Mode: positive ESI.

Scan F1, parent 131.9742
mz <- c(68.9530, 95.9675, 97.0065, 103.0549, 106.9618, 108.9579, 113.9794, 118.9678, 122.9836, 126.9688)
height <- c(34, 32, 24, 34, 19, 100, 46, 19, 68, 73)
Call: Reads as inorganic or metal-containing ion. RT 446 s.

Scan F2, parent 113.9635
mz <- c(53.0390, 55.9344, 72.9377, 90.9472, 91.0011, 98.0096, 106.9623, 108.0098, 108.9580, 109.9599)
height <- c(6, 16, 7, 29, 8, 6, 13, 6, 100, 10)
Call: Reads as inorganic or metal-containing ion. RT 419 s.

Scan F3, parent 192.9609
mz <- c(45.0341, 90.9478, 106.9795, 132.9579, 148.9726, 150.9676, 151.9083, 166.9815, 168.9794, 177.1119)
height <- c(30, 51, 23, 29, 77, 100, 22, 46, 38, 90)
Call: Neutral losses: CO2 to 148.9726. RT 421 s.

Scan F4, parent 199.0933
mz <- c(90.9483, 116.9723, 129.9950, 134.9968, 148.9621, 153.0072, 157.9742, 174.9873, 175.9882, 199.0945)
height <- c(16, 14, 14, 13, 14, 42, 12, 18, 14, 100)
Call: No annotation. RT 435 s.

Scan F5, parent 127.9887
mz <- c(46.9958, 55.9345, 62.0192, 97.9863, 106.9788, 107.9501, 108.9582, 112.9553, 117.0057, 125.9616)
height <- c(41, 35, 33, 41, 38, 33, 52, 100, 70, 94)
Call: Reads as inorganic or metal-containing ion. RT 420 s.

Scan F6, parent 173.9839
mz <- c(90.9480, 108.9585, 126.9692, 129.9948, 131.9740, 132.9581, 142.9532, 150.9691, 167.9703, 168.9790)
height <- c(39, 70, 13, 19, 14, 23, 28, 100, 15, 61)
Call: Reads as inorganic or metal-containing ion. RT 430 s.

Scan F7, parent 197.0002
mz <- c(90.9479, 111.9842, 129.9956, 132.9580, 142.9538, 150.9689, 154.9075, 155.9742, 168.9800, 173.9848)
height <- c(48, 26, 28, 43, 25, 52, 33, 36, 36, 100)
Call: Reads as inorganic or metal-containing ion. RT 440 s.

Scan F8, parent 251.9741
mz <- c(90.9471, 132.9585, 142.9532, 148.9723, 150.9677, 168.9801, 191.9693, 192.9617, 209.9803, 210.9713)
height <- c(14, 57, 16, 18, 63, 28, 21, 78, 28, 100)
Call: Reads as inorganic or metal-containing ion. RT 456 s.

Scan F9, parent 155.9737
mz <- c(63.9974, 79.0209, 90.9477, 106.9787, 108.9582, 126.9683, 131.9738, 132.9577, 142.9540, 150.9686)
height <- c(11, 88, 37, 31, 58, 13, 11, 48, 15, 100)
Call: Reads as inorganic or metal-containing ion. RT 456 s.

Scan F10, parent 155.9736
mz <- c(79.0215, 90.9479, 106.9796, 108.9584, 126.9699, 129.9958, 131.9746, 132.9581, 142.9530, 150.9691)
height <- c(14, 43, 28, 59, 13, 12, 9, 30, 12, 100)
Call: Reads as inorganic or metal-containing ion. RT 435 s.

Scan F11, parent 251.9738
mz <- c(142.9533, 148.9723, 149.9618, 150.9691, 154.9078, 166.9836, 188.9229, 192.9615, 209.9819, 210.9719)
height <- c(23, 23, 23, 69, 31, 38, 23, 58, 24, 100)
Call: Tentative composition C7H3NNaO8+. A better scan would help confirm this. Some main peaks are unassigned, so the spectrum may be mixed. RT 430 s.

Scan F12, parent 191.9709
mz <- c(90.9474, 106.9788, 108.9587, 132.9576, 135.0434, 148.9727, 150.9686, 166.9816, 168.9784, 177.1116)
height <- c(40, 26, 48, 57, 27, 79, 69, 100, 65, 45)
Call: Unknown. RT 423 s.

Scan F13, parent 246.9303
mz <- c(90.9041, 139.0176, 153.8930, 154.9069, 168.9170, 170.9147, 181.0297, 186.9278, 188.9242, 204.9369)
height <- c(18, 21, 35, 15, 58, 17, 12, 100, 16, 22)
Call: Reads as inorganic or metal-containing ion. RT 456 s.

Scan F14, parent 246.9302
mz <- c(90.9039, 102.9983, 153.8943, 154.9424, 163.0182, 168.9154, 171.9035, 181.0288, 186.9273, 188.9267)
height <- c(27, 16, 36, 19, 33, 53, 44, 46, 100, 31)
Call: Reads as inorganic or metal-containing ion. A better scan would help confirm this. RT 424 s.

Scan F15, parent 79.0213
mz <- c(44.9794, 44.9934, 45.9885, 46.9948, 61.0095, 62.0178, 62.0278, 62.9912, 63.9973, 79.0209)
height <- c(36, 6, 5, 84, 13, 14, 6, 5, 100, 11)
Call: Ion formula C2H7OS+; adduct and structure open. Likely class: Sulfoxides. RT 420 s.
Peaks: 79.0209 = precursor | 46.9948 = CH3S+ loss of CH4O | 44.9794 = CHS+ loss of CH6O

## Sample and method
Species: Stereospermum acuminatissimum
Study design: Dereplication of iridoid-type compounds in an extract of Stereospermum acuminatissimum using GNPS molecular networking.
Study: extraction of irridoids from stereospermum genus.
Accession: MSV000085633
